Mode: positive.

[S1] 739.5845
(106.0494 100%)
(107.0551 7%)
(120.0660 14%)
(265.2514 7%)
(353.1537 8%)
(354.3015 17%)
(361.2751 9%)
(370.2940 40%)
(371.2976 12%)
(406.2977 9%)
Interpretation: Ion formula probably C42H79N2O8+. (p = 0.54). Retention time: 479 s.
Peaks: 370.2940 = C21H40NO4+; 354.3015 = C24H38N2+•; 265.2514 = C18H33O+; 120.0660 = C4H10NO3+; 106.0494 = C3H8NO3+

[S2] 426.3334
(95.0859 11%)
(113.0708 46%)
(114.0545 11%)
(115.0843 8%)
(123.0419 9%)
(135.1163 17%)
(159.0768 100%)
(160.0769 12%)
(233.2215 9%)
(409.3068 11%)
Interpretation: Tentatively the lipid FA 17:1 amide of citrulline (C23H43N3O4, [M+H]+). (p = 0.62). Retention time: 440 s.
Peaks: 409.3068 = C23H41N2O4+ (loss of NH3); 233.2215 = C12H29N2O2+ (loss of C11H15NO2); 159.0768 = C6H11N2O3+; 135.1163 = C10H15+; 114.0545 = C5H8NO2+; 113.0708 = C5H9N2O+; 95.0859 = C7H11+

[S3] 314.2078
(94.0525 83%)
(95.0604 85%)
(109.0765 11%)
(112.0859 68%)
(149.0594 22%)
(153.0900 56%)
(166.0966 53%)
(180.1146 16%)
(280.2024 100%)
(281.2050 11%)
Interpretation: Ion formula probably C15H28N3O4+. Another ion of the same compound would help confirm this. (p = 0.73). Retention time: 206 s.
Peaks: 180.1146 = C11H16O2+•; 166.0966 = C8H12N3O+ (loss of C7H16O3); 153.0900 = C9H13O2+ (loss of C6H15N3O2); 149.0594 = C9H9O2+ (loss of C6H19N3O2); 112.0859 = C5H10N3+; 109.0765 = C6H9N2+; 95.0604 = C5H7N2+; 94.0525 = C5H6N2+•

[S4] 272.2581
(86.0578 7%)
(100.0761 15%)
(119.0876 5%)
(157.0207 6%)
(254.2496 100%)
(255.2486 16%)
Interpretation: Ion formula probably C16H34NO2+. Another ion of the same compound would help confirm this. Retention time: 343 s.

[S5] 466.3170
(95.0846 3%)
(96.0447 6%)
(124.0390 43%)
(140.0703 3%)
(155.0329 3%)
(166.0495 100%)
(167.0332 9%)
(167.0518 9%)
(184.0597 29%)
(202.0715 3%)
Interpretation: Ion formula probably C26H44NO6+. (p = 0.72). Retention time: 454 s.
Peaks: 184.0597 = C8H10NO4+; 167.0332 = C8H7O4+; 166.0495 = C8H8NO3+; 124.0390 = C6H6NO2+; 96.0447 = C5H6NO+

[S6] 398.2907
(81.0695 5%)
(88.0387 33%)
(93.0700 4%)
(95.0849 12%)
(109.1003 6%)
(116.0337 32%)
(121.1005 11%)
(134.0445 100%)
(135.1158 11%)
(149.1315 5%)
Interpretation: Tentatively the lipid FA 18:1 amide of aspartic acid (C22H39NO5, [M+H]+). (p = 0.56). Retention time: 476 s.
Peaks: 149.1315 = C11H17+; 135.1158 = C10H15+; 134.0445 = C4H8NO4+; 121.1005 = C9H13+; 116.0337 = C4H6NO3+; 109.1003 = C8H13+; 95.0849 = C7H11+; 93.0700 = C7H9+; 88.0387 = C3H6NO2+; 81.0695 = C6H9+

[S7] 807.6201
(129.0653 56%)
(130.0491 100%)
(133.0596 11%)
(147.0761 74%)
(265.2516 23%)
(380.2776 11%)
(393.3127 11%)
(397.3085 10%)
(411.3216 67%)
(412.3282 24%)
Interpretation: Low-mass fragments fit 147.0761 C5H11N2O3+, 130.0491 C5H8NO3+, 129.0653 C5H9N2O2+. Formula: undetermined. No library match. Retention time: 465 s.

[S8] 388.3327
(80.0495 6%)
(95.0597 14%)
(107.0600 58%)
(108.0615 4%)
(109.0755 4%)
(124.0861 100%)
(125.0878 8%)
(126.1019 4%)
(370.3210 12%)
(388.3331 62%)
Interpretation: Likely formula C24H41N3O ([M+H]+, ion C24H42N3O+). (p = 0.99). Retention time: 421 s.
Structure candidates for C24H41N3O [M+H]+, most likely first: 0.07 CCCCCCCCC=CCCCCCCCC(=O)N1CCc2nc[nH]c2C1 (in silico); 0.07 CCCCCCCCC=CCCCCCCCC(=O)NCCc1cnccn1 (in silico); 0.86 not listed
Peaks: 388.3331 = C24H42N3O+ precursor; 370.3210 = C24H40N3+ (loss of H2O); 126.1019 = C6H12N3+; 124.0861 = C6H10N3+; 109.0755 = C6H9N2+; 107.0600 = C6H7N2+; 95.0597 = C5H7N2+; 80.0495 = C5H6N+

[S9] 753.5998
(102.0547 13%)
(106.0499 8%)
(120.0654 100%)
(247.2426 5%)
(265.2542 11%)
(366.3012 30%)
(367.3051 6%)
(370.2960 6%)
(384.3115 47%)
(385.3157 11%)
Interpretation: Low-mass fragments fit 120.0654 C4H10NO3+, 106.0499 C3H8NO3+, 102.0547 C4H8NO2+. Candidate ion formulas, none certain: C43H81N2O8+ (score 0.41, explains 85%). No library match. Retention time: 480 s.

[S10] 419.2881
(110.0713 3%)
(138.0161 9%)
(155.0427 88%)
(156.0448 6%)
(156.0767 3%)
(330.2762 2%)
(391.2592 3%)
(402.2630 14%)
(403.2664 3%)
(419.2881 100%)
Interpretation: Probably FA 18:1 amide of asparagine, C22H40N2O4, as [M+Na]+. (p = 0.78). Retention time: 464 s.
Peaks: 419.2881 = C22H40N2NaO4+ precursor; 155.0427 = C4H8N2NaO3+; 138.0161 = C4H5NNaO3+

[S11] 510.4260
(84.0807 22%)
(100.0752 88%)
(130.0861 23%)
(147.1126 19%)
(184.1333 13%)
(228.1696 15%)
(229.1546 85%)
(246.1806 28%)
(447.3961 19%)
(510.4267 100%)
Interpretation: Candidate ion formulas, none certain: C29H56N3O4+ (score 0.86, explains 67%). The first would be C29H55N3O4 as [M+H]+. If C29H56N3O4+: assigned ions: 246.1806 C11H24N3O3+, 229.1546 C11H21N2O3+, 228.1696 C11H22N3O2+, 184.1333 C10H18NO2+, 147.1126 C6H15N2O2+, 130.0861 C6H12NO2+, 100.0752 C5H10NO+, 84.0807 C5H10N+. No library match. Retention time: 417 s.

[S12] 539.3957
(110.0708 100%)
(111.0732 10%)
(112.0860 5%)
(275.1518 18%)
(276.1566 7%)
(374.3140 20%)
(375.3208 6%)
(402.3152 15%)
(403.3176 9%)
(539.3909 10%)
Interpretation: Low-mass fragments fit 112.0860 C5H10N3+, 110.0708 C5H8N3+. Formula: undetermined. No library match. Retention time: 412 s.

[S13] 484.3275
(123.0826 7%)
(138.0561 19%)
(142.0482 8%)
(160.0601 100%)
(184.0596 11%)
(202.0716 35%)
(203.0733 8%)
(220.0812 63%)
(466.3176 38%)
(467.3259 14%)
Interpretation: Ion formula probably C26H46NO7+. (p = 0.79). Retention time: 470 s.
Peaks: 466.3176 = C26H44NO6+ (loss of H2O); 220.0812 = C8H14NO6+; 184.0596 = C8H10NO4+; 160.0601 = C6H10NO4+

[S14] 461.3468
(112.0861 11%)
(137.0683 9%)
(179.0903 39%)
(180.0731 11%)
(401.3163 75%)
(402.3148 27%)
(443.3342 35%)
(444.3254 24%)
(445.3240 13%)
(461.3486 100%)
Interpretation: Losses from the precursor: H2O to 443.3342. Low-mass fragments fit 112.0861 C5H10N3+. Formula: undetermined. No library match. Retention time: 404 s.

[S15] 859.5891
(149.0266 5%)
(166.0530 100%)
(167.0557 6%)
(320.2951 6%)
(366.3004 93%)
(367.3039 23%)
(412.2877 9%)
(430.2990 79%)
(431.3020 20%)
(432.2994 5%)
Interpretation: Ion formula probably C46H87N2O8S2+. Another ion of the same compound would help confirm this. (p = 0.72). Retention time: 468 s.
Peaks: 430.2990 = C23H44NO4S+; 366.3004 = C22H40NO3+; 320.2951 = C21H38NO+; 166.0530 = C5H12NO3S+; 149.0266 = C5H9O3S+

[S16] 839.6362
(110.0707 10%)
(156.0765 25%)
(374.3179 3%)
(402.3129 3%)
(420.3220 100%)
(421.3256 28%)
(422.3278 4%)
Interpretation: Ion formula probably C48H83N6O6+. Another ion of the same compound would help confirm this. (p = 0.70). Retention time: 401 s.
Peaks: 420.3220 = C24H42N3O3+; 156.0765 = C6H10N3O2+; 110.0707 = C5H8N3+

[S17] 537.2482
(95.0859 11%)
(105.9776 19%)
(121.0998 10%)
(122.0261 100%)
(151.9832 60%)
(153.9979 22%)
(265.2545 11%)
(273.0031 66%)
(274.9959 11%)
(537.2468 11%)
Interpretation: Low-mass fragments fit 95.0859 C7H11+. Formula: undetermined. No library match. Retention time: 435 s.

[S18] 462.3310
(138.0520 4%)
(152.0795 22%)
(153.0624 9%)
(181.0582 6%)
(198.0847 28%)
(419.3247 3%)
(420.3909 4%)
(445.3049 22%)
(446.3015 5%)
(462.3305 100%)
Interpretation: Probably FA 18:1 amide of citrulline, C24H45N3O4, as [M+Na]+. (p = 0.76). Retention time: 458 s.
Peaks: 462.3305 = C24H45N3NaO4+ precursor; 445.3049 = C24H42N2NaO4+ (loss of NH3); 419.3247 = C23H44N2NaO3+ (loss of HNCO); 198.0847 = C6H13N3NaO3+; 181.0582 = C6H10N2NaO3+; 153.0624 = C5H10N2NaO2+; 152.0795 = C5H11N3NaO+; 138.0520 = C5H9NNaO2+

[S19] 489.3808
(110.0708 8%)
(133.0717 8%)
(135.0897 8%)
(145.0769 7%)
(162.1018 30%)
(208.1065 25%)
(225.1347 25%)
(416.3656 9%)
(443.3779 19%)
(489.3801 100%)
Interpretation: Low-mass fragments fit 162.1018 C9H12N3+, 110.0708 C5H8N3+. Candidate ion formulas, none certain: C28H49N4O3+ (score 0.31, explains 68%). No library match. Retention time: 385 s.

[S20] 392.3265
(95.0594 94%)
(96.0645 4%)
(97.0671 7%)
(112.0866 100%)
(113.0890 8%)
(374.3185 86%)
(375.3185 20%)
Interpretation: Low-mass fragments fit 112.0866 C5H10N3+, 95.0594 C5H7N2+. Formula: undetermined. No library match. Retention time: 347 s.

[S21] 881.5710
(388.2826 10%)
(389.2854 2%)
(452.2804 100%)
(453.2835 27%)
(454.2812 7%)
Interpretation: Likely formula C23H43NO4S ([2M+Na]+, ion C46H86N2NaO8S2+). Another ion of the same compound would help confirm this. (p = 0.88). Retention time: 468 s.

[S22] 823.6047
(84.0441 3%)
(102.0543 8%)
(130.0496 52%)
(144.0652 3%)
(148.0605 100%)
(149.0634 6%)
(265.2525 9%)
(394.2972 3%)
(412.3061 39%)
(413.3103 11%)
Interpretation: Ion formula probably C46H83N2O10+. Another ion of the same compound would help confirm this. (p = 0.74). Retention time: 476 s.
Peaks: 412.3061 = C23H42NO5+; 265.2525 = C18H33O+; 148.0605 = C5H10NO4+; 130.0496 = C5H8NO3+; 102.0543 = C4H8NO2+

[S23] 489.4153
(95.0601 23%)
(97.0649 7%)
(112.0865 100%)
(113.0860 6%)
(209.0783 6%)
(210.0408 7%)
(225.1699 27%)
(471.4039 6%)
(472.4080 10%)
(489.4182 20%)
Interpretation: Low-mass fragments fit 112.0865 C5H10N3+, 97.0649 C6H9O+, 95.0601 C5H7N2+. Candidate ion formulas, none certain: C29H53N4O2+ (score 0.10, explains 72%). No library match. Retention time: 435 s.

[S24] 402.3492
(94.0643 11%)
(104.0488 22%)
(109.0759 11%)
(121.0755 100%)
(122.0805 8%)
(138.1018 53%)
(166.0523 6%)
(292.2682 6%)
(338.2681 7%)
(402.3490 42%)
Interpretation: Ion formula probably C25H44N3O+. (p = 0.76). Retention time: 429 s.
Peaks: 402.3490 = C25H44N3O+ precursor; 138.1018 = C7H12N3+; 121.0755 = C7H9N2+; 109.0759 = C6H9N2+; 104.0488 = C7H6N+; 94.0643 = C6H8N+

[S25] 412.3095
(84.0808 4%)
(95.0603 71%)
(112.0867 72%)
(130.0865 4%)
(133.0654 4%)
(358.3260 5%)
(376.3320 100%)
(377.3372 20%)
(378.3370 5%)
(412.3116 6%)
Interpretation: Losses from the precursor: HCl to 376.3320. Low-mass fragments fit 112.0867 C5H10N3+, 95.0603 C5H7N2+. Formula: undetermined. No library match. Retention time: 416 s.

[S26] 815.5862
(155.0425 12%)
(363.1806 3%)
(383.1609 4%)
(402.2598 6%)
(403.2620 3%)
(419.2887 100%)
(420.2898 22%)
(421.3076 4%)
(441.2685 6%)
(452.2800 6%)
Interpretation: Probably FA 18:1 amide of asparagine, C22H40N2O4, as [2M+Na]+. Another ion of the same compound would help confirm this. (p = 0.73). Retention time: 466 s.
Peaks: 155.0425 = C4H8N2NaO3+

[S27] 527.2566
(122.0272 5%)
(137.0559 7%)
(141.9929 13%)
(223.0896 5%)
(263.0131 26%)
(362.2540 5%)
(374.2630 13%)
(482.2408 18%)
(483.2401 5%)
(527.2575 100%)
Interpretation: Likely formula C24H44N2O5S2 ([M+Na]+, ion C24H44N2NaO5S2+). Likely class: Carboxylic acids and derivatives. Another ion of the same compound would help confirm this. (p = 0.87). Retention time: 426 s.
Peaks: 527.2575 = C24H44N2NaO5S2+ precursor; 362.2540 = C19H40NOS2+ (loss of C5H4NNaO4); 223.0896 = C11H15N2OS+; 141.9929 = C3H5NNaO2S+; 137.0559 = C3H9N2O4+; 122.0272 = C3H8NO2S+

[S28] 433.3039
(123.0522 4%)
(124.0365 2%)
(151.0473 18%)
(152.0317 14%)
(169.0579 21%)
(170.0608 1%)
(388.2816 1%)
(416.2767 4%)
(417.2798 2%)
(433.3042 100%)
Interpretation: Probably FA 18:1 amide of glutamine, C23H42N2O4, as [M+Na]+. (p = 0.74). Retention time: 463 s.
Peaks: 433.3042 = C23H42N2NaO4+ precursor; 416.2767 = C23H39NNaO4+ (loss of NH3); 388.2816 = C22H39NNaO3+ (loss of CH3NO); 169.0579 = C5H10N2NaO3+; 152.0317 = C5H7NNaO3+; 151.0473 = C5H8N2NaO2+; 124.0365 = C4H7NNaO2+; 123.0522 = C4H8N2NaO+

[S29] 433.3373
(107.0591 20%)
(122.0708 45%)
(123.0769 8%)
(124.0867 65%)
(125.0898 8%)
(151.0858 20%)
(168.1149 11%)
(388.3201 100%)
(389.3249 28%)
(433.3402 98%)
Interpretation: Low-mass fragments fit 124.0867 C6H10N3+, 122.0708 C6H8N3+. Formula: undetermined. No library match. Retention time: 419 s.

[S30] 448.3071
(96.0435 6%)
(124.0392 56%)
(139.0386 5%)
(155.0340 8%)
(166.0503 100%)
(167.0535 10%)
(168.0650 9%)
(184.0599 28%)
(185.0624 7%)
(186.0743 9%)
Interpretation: Ion formula probably C26H42NO5+. (p = 0.71). Retention time: 455 s.
Peaks: 184.0599 = C8H10NO4+; 168.0650 = C8H10NO3+; 166.0503 = C8H8NO3+; 155.0340 = C7H7O4+; 139.0386 = C7H7O3+; 124.0392 = C6H6NO2+; 96.0435 = C5H6NO+

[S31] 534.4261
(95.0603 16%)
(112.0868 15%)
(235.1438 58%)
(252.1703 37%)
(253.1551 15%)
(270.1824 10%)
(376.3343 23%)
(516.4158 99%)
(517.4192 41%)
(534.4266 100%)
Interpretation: Low-mass fragments fit 95.0603 C5H7N2+. Formula: undetermined. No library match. Retention time: 403 s.

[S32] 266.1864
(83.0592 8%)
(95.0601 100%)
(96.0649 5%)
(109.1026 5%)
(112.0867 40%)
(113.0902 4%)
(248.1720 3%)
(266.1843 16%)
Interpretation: Likely formula C14H23N3O2 ([M+H]+, ion C14H24N3O2+). (p = 0.75). Retention time: 188 s.
Peaks: 266.1843 = C14H24N3O2+ precursor; 112.0867 = C5H10N3+ (loss of C9H14O2); 95.0601 = C5H7N2+ (loss of C9H17NO2); 83.0592 = C4H7N2+ (loss of C10H17NO2)

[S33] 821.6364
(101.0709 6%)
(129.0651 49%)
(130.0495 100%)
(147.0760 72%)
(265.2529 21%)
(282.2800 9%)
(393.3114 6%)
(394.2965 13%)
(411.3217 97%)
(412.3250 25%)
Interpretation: Tentatively the lipid FA 18:1 amide of glutamine (C23H42N2O4, [2M+H]+). Another ion of the same compound would help confirm this. (p = 0.63). Retention time: 463 s.
Peaks: 411.3217 = C23H43N2O4+; 394.2965 = C26H38N2O+•; 393.3114 = C23H41N2O3+; 265.2529 = C18H33O+; 147.0760 = C5H11N2O3+; 130.0495 = C5H8NO3+; 129.0651 = C5H9N2O2+; 101.0709 = C4H9N2O+

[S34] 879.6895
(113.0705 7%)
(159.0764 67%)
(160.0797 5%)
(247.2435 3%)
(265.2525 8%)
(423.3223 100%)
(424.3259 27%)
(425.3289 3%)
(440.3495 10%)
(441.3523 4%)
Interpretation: Tentatively the lipid FA 18:1 amide of citrulline (C24H45N3O4, [2M+H]+). Another ion of the same compound would help confirm this. (p = 0.62). Retention time: 460 s.
Peaks: 265.2525 = C18H33O+; 159.0764 = C6H11N2O3+; 113.0705 = C5H9N2O+

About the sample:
MS platform: maXis
Material: synthetic N-acyl amide mixture from C18:1 fatty acid
Method: LC-MS/MS positive mode, maXis Q-ToF
Run type: standard
Title: Synthetic mixtures of acyl amides
Tags: acyl amides, lipid
